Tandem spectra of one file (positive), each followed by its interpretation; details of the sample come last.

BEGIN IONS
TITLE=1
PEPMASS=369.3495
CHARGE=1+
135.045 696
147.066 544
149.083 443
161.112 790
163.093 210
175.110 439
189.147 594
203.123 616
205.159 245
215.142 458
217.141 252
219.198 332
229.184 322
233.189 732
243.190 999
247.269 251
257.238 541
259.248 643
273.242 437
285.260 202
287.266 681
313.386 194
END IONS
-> The ion is C27H45+. This scan alone may not settle the call. Much of the strong signal is not assigned to this ion. Elutes at 27.6 min.

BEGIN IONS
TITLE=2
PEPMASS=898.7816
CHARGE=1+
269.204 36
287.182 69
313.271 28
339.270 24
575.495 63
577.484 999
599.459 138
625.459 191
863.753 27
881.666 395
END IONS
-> Ion formula probably C57H104NO6+. Elutes at 27.4 min.
Assigned peaks: 577.484 C36H65O5+

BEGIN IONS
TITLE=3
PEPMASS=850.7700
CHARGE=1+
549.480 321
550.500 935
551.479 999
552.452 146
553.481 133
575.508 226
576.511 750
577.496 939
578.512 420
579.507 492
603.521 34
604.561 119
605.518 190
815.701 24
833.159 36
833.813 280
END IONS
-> Ion formula probably C53H102NO6+. The selected precursor is its M+2 isotope peak. Elutes at 27.4 min.

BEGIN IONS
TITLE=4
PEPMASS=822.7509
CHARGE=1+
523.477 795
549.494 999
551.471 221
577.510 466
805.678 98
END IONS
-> The ion is C51H100NO6+. This scan alone may not settle the call. Elutes at 27.4 min.

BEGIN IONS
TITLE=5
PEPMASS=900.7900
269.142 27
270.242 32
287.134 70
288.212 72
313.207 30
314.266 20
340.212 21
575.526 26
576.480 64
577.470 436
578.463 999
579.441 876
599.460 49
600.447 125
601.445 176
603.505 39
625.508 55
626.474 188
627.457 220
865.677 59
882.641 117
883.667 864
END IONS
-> Ion formula probably C57H104NO6+. The selected precursor is its M+2 isotope peak. Elutes at 27.4 min.

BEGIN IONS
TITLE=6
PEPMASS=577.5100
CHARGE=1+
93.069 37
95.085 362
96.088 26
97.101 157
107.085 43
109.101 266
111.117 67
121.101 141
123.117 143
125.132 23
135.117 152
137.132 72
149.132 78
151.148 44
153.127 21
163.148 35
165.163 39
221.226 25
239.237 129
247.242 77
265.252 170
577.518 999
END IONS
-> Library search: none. Formula: undetermined. Fragments with one fitting formula: 165.163 C12H21+, 163.148 C12H19+, 151.148 C11H19+, 149.132 C11H17+, 137.132 C10H17+, 135.117 C10H15+, 125.132 C9H17+, 123.117 C9H15+, 121.101 C9H13+, 111.117 C8H15+, 109.101 C8H13+, 107.085 C8H11+, 97.101 C7H13+, 95.085 C7H11+, 93.069 C7H9+. Elutes at 27.5 min.

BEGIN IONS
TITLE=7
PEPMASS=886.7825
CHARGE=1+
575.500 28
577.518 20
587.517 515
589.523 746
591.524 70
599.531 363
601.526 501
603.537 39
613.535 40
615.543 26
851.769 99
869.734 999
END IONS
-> The ion is C56H104NO6+. Elutes at 27.3 min.

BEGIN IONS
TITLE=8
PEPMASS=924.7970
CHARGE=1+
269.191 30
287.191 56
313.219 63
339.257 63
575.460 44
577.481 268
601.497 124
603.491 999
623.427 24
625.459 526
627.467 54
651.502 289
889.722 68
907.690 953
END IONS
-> Ion formula probably C59H106NO6+. This scan alone may not settle the call. Much of the strong signal is not assigned to this ion. Elutes at 27.4 min.

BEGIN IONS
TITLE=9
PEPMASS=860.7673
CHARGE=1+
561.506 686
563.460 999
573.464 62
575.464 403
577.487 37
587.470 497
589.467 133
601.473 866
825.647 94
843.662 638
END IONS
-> Ion formula probably C54H102NO6+. Elutes at 27.2 min.

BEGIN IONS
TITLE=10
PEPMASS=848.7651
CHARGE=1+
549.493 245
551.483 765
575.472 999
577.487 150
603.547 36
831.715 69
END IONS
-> Ion formula probably C53H102NO6+. This scan alone may not settle the call. Much of the strong signal is not assigned to this ion. Elutes at 27.5 min.

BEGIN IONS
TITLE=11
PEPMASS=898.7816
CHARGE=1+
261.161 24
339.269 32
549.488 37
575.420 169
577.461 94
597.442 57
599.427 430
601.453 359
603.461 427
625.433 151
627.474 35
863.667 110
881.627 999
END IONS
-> Ion formula probably C57H104NO6+. Much of the strong signal is not assigned to this ion. Elutes at 27.3 min.

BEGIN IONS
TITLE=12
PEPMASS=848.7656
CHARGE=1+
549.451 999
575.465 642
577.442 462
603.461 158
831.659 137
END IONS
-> Ion formula probably C53H102NO6+. This scan alone may not settle the call. Much of the strong signal is not assigned to this ion. Elutes at 27.4 min.

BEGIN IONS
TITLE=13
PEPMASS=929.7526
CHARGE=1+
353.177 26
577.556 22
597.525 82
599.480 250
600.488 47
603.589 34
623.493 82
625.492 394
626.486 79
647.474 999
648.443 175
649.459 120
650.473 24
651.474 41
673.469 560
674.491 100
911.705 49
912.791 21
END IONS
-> The ion is C59H102NaO6+. This scan alone may not settle the call. Elutes at 27.3 min.

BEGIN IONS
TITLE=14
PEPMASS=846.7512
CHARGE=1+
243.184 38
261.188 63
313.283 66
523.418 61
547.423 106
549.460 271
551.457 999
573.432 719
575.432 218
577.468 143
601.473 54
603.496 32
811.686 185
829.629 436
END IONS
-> The ion is C53H100NO6+. This scan alone may not settle the call. Much of the strong signal is not assigned to this ion. Elutes at 27.3 min.

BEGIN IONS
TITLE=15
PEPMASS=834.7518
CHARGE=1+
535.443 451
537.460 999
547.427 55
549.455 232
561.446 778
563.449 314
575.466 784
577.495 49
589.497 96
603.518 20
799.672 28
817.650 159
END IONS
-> The ion is C52H100NO6+. This scan alone may not settle the call. Much of the strong signal is not assigned to this ion. Elutes at 27.2 min.

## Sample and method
Source: Homo sapiens
Mass spectrometer: LTQ Velos ETD
Study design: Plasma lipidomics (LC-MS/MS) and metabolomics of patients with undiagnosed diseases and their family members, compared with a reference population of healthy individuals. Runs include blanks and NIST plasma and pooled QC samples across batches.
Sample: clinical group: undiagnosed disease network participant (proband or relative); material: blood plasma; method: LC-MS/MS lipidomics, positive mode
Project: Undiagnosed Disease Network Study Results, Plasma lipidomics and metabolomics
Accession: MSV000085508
